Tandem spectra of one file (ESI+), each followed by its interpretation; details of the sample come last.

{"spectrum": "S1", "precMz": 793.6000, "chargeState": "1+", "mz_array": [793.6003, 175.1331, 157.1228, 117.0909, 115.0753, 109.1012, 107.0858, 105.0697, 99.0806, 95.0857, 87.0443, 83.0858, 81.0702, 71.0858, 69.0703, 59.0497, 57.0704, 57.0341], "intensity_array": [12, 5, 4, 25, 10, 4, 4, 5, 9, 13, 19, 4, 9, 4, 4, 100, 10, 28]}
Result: By mass alone: 95.0857 C7H11+, 87.0443 C4H7O2+, 81.0702 C6H9+, 59.0497 C3H7O+, 57.0704 C4H9+, 57.0341 C3H5O+. Eluted at 429 s.

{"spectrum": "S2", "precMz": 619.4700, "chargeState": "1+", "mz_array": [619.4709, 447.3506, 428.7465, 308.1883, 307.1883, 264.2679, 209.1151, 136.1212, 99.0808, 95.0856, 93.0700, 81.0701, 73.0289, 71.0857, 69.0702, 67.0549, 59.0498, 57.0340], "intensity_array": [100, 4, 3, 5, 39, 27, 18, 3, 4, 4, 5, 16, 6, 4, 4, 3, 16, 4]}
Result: By mass alone: 99.0808 C6H11O+, 95.0856 C7H11+, 93.0700 C7H9+, 81.0701 C6H9+, 73.0289 C3H5O2+, 71.0857 C5H11+, 69.0702 C5H9+, 67.0549 C5H7+, 59.0498 C3H7O+, 57.0340 C3H5O+. Eluted at 431 s.

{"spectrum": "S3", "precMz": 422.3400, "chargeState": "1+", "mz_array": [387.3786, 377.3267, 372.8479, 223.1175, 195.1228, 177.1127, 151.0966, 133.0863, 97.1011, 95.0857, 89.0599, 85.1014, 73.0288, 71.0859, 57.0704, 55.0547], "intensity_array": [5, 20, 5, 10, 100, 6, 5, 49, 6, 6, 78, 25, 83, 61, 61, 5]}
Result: By mass alone: 97.1011 C7H13+, 95.0857 C7H11+, 89.0599 C4H9O2+, 85.1014 C6H13+, 73.0288 C3H5O2+, 71.0859 C5H11+, 57.0704 C4H9+, 55.0547 C4H7+. Eluted at 440 s.

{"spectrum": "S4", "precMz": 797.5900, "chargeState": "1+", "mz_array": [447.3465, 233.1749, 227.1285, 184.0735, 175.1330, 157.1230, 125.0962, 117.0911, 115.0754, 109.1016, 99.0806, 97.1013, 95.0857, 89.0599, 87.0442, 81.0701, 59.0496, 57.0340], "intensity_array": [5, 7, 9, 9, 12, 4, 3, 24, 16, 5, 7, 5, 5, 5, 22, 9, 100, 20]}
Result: By mass alone: 109.1016 C8H13+, 97.1013 C7H13+, 87.0442 C4H7O2+, 81.0701 C6H9+, 59.0496 C3H7O+, 57.0340 C3H5O+. Eluted at 437 s.

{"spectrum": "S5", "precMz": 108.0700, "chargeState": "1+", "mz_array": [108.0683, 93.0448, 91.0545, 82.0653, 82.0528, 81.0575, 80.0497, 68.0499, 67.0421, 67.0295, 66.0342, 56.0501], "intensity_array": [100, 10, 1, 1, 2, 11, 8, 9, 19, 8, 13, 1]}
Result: By mass alone: 93.0448 C5H5N2+, 80.0497 C5H6N+, 68.0499 C4H6N+, 67.0295 C3H3N2+, 66.0342 C4H4N+. Eluted at 440 s.

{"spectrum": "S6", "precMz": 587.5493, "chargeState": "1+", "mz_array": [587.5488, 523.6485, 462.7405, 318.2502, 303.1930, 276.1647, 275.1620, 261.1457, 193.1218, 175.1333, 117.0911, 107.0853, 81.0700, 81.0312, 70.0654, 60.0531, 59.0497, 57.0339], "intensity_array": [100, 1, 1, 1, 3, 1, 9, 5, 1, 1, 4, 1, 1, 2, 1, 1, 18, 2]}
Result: Tentatively N-[2-(hexadecanoylamino)ethyl]octadecanamide, CCCCCCCCCCCCCCCCCC(=O)NCCNC(=O)CCCCCCCCCCCCCCC or a related isomer (C36H72N2O2, [M+Na]+). This ion alone may not settle the call. Eluted at 430 s.
Peaks: 57.0339: C3H5O+ | 59.0497: C3H7O+ | 70.0654: C4H8N+ | 81.0312: C3H6NaO+ | 81.0700: C6H9+ | 107.0853: C8H11+ | 117.0911: C6H13O2+ | 193.1218: C12H17O2+ | 587.5488: precursor

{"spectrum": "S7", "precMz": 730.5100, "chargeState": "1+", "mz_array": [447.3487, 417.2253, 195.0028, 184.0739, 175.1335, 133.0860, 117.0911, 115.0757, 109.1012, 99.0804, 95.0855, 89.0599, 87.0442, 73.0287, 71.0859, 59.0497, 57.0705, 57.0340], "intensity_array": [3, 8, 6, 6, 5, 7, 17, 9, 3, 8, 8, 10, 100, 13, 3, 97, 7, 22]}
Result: By mass alone: 115.0757 C6H11O2+, 95.0855 C7H11+, 89.0599 C4H9O2+, 87.0442 C4H7O2+, 73.0287 C3H5O2+, 59.0497 C3H7O+, 57.0705 C4H9+, 57.0340 C3H5O+. Eluted at 433 s.

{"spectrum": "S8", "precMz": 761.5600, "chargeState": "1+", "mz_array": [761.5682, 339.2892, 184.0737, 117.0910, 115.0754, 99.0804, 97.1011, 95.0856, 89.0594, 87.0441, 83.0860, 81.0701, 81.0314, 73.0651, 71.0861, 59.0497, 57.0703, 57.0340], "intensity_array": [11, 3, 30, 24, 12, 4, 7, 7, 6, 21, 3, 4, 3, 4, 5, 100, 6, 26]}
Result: By mass alone: 97.1011 C7H13+, 95.0856 C7H11+, 89.0594 C4H9O2+, 87.0441 C4H7O2+, 71.0861 C5H11+, 59.0497 C3H7O+, 57.0703 C4H9+, 57.0340 C3H5O+. Eluted at 434 s.

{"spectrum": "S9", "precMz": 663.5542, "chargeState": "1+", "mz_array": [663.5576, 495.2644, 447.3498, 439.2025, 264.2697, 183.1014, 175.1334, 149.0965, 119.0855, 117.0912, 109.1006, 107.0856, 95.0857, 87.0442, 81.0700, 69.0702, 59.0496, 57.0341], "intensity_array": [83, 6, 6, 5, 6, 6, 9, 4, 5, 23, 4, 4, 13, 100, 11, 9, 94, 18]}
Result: Formula candidates: C41H75O6+ (86% of fragment height). Top candidate: [M+H]+ of C41H74O6. Assuming C41H75O6+: fragment formulas: 183.1014 C10H15O3+, 175.1334 C9H19O3+, 149.0965 C10H13O+, 119.0855 C9H11+, 117.0912 C6H13O2+, 109.1006 C8H13+, 95.0857 C7H11+, 87.0442 C4H7O2+, 81.0700 C6H9+, 69.0702 C5H9+, 59.0496 C3H7O+, 57.0341 C3H5O+. Eluted at 429 s.

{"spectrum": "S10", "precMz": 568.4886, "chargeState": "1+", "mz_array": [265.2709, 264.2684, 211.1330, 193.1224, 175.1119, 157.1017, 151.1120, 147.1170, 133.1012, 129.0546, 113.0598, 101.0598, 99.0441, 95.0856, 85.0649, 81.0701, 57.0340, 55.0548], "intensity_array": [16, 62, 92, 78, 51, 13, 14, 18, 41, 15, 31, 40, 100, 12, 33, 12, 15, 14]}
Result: By mass alone: 157.1017 C12H13+, 151.1120 C10H15O+, 147.1170 C11H15+, 95.0856 C7H11+, 81.0701 C6H9+, 57.0340 C3H5O+, 55.0548 C4H7+. Eluted at 428 s.

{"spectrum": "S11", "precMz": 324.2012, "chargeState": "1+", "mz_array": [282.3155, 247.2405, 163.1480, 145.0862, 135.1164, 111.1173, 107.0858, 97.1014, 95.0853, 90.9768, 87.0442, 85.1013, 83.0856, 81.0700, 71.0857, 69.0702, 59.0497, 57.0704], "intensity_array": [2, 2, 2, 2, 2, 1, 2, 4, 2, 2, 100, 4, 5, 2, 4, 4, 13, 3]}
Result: Likely formula C14H26O7 ([M+NH4]+, ion C14H30NO7+). Eluted at 440 s.
Peaks: 59.0497: C3H7O+ | 69.0702: C5H9+ | 71.0857: C5H11+ | 83.0856: C6H11+ | 85.1013: C6H13+ | 87.0442: C4H7O2+ | 97.1014: C7H13+

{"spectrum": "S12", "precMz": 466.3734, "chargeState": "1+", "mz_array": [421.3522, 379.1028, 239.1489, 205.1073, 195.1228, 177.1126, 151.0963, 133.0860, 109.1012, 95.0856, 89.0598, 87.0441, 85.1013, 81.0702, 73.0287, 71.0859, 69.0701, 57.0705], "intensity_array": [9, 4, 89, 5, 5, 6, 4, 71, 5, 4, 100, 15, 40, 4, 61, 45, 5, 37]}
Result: Likely formula C24H48O7 ([M+NH4]+, ion C24H52NO7+). Class: Carboxylic acids and derivatives. Eluted at 430 s.
Peaks: 57.0705: C4H9+ | 69.0701: C5H9+ | 71.0859: C5H11+ | 73.0287: C3H5O2+ | 81.0702: C6H9+ | 85.1013: C6H13+ | 87.0441: C4H7O2+ | 95.0856: C7H11+ | 109.1012: C8H13+ | 151.0963: C6H15O4+ | 195.1228: C8H19O5+ | 205.1073: C9H17O5+ | 239.1489: C10H23O6+ | 421.3522: C23H49O6+ (loss of CH3NO)
Ranked candidates for C24H48O7 [M+NH4]+: 0.07 CCCCCCCCCCCCCC(=O)OCCOCCOCCOCCOCCO | 0.07 CCCCCCCCCCCCCOCCOCCOCCOCCOCCOC=O (in silico) | 0.04 CCCCCCCCCCCCOCCOCCOCCOCCOCCOC(C)=O | 0.82 not listed

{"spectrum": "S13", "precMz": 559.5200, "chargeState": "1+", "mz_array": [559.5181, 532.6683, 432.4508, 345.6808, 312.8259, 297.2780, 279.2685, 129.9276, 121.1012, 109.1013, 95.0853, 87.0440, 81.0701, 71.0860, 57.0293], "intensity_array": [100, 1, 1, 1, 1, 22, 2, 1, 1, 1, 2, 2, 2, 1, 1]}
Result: Ion formula probably C36H67N2O2+. This scan alone may not settle the call. Eluted at 438 s.
Peaks: 71.0860: C5H11+ | 81.0701: C6H9+ | 87.0440: C4H7O2+ | 95.0853: C7H11+ | 109.1013: C8H13+ | 279.2685: C19H35O+ | 297.2780: C19H37O2+ | 559.5181: precursor

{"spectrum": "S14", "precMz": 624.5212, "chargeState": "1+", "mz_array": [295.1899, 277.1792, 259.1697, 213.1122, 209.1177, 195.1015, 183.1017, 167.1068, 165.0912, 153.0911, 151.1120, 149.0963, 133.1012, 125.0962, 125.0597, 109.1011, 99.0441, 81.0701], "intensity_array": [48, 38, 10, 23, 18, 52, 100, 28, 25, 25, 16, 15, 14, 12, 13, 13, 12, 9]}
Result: Ion formula probably C37H70NO6+. Eluted at 428 s.
Peaks: 81.0701: C6H9+ | 99.0441: C5H7O2+ | 109.1011: C8H13+ | 125.0597: C7H9O2+ | 149.0963: C10H13O+ | 151.1120: C10H15O+ | 153.0911: C9H13O2+ | 165.0912: C10H13O2+ | 167.1068: C10H15O2+ | 183.1017: C10H15O3+ | 195.1015: C11H15O3+ | 209.1177: C12H17O3+ | 213.1122: C11H17O4+ | 259.1697: C17H23O2+ | 277.1792: C17H25O3+ | 295.1899: C17H27O4+

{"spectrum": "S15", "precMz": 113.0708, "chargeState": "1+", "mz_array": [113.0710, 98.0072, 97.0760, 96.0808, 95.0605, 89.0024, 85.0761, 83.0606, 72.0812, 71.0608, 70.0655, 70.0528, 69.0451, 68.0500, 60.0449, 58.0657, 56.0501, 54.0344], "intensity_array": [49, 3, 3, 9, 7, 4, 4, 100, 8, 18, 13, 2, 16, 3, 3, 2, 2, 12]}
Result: Likely formula C5H8N2O ([M+H]+, ion C5H9N2O+). Eluted at 435 s.
Peaks: 54.0344: C3H4N+ (loss of C2H5NO) | 69.0451: C3H5N2+ (loss of C2H4O) | 70.0655: C4H8N+ (loss of HNCO) | 71.0608: C3H7N2+ (loss of C2H2O) | 83.0606: C4H7N2+ (loss of CH2O) | 95.0605: C5H7N2+ (loss of H2O) | 113.0710: precursor

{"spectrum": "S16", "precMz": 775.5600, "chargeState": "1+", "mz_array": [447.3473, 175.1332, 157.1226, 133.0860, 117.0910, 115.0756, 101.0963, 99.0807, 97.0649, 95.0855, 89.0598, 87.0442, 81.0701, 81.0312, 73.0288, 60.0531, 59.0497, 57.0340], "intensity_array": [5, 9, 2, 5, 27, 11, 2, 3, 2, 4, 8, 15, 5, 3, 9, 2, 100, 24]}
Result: By mass alone: 115.0756 C6H11O2+, 89.0598 C4H9O2+, 87.0442 C4H7O2+, 73.0288 C3H5O2+, 59.0497 C3H7O+, 57.0340 C3H5O+. Eluted at 438 s.

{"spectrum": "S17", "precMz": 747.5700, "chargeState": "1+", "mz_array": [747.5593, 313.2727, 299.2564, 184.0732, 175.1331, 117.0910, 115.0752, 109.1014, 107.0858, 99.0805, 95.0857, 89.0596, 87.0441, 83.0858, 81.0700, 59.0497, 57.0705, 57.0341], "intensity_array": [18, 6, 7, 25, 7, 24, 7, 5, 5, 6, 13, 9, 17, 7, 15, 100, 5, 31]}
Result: By mass alone: 109.1014 C8H13+, 95.0857 C7H11+, 89.0596 C4H9O2+, 87.0441 C4H7O2+, 83.0858 C6H11+, 81.0700 C6H9+, 59.0497 C3H7O+, 57.0705 C4H9+, 57.0341 C3H5O+. Formula candidates: C52H75O3+ (90% of fragment height). Eluted at 440 s.

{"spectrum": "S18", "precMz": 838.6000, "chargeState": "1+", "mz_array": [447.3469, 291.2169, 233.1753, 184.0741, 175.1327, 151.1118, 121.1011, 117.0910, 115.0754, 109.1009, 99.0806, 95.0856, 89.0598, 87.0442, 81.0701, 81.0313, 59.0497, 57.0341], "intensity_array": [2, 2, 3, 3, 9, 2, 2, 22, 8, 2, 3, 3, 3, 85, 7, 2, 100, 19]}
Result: Ion formula probably C45H85NNaO11+. This ion alone may not settle the call. Eluted at 443 s.
Peaks: 57.0341: C3H5O+ | 59.0497: C3H7O+ | 81.0701: C6H9+ | 87.0442: C4H7O2+ | 115.0754: C6H11O2+ | 117.0910: C6H13O2+ | 175.1327: C9H19O3+

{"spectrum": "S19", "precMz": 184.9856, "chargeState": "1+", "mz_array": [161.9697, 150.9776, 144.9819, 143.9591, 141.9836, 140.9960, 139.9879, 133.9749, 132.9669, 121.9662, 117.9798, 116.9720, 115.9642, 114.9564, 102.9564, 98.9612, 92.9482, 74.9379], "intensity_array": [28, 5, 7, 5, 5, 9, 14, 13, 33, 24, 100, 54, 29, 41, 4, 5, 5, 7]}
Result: Reads as inorganic or metal-containing ion. Eluted at 439 s.

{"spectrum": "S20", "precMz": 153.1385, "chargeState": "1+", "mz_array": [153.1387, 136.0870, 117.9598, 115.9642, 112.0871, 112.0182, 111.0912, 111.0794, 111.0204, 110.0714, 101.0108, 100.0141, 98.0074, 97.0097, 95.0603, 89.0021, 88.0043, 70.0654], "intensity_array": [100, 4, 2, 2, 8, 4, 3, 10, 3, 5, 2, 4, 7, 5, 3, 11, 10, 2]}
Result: Ion formula probably C9H17N2+. This ion alone may not settle the call. Eluted at 432 s.

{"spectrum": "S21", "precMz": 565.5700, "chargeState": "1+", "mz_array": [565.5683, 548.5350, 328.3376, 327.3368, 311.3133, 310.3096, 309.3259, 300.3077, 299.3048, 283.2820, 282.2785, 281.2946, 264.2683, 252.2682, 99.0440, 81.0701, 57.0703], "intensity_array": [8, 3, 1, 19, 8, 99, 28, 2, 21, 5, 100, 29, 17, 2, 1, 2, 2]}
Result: [M+H]+ of C36H72N2O2; probably N-[2-(hexadecanoylamino)ethyl]octadecanamide, CCCCCCCCCCCCCCCCCC(=O)NCCNC(=O)CCCCCCCCCCCCCCC or a near isomer. Class: Fatty Acyls. Eluted at 429 s.
Peaks: 264.2683: C18H34N+ | 281.2946: C18H37N2+ | 282.2785: C18H36NO+ | 299.3048: C18H39N2O+ | 309.3259: C20H41N2+ | 310.3096: C20H40NO+ | 327.3368: C20H43N2O+ | 565.5683: precursor
Ranked candidates for C36H72N2O2 [M+H]+: 0.73 N-[2-(hexadecanoylamino)ethyl]octadecanamide, CCCCCCCCCCCCCCCCCC(=O)NCCNC(=O)CCCCCCCCCCCCCCC | 0.27 not listed

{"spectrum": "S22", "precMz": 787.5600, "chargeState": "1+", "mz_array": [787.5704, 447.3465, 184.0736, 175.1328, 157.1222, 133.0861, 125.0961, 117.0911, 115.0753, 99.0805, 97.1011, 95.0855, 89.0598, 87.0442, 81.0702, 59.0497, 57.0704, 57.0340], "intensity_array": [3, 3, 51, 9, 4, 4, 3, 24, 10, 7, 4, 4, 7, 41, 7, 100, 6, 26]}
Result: By mass alone: 89.0598 C4H9O2+, 87.0442 C4H7O2+, 81.0702 C6H9+, 59.0497 C3H7O+, 57.0704 C4H9+, 57.0340 C3H5O+. Eluted at 437 s.

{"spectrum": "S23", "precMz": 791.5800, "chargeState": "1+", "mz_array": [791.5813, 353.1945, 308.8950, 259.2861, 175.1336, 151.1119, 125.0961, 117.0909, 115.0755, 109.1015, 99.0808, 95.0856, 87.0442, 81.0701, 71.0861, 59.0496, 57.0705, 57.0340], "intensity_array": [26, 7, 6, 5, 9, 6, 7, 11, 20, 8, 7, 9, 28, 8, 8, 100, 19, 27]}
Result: By mass alone: 109.1015 C8H13+, 99.0808 C6H11O+, 95.0856 C7H11+, 87.0442 C4H7O2+, 81.0701 C6H9+, 71.0861 C5H11+, 59.0496 C3H7O+, 57.0705 C4H9+, 57.0340 C3H5O+. Eluted at 434 s.

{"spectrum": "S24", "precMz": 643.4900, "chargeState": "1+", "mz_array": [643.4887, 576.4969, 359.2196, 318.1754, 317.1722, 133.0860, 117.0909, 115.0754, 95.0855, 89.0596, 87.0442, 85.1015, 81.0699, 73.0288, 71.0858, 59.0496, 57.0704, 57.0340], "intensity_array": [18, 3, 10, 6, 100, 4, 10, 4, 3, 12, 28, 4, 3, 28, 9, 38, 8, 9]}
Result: By mass alone: 89.0596 C4H9O2+, 87.0442 C4H7O2+, 73.0288 C3H5O2+, 71.0858 C5H11+, 59.0496 C3H7O+, 57.0704 C4H9+, 57.0340 C3H5O+. Formula candidates: C35H67N2O8+ (91% of fragment height). Eluted at 442 s.

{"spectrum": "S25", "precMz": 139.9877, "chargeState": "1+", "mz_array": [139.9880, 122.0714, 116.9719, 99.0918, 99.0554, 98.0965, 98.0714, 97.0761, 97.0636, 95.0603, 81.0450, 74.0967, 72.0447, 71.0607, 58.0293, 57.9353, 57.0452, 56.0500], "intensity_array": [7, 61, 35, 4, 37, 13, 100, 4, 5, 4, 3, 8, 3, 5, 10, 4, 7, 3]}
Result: Reads as inorganic or metal-containing ion. This scan alone may not settle the call. Eluted at 437 s.

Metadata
Source: Homo sapiens
MS platform: Q Exactive
Method: C18 positive ESI, Q Exactive
Material: anal region
Extract: ethanol-water (9:1)
Clinical group: healthy
Study: Amerindians UrbanizationGradient
Keywords: feces, urine, skin, urban
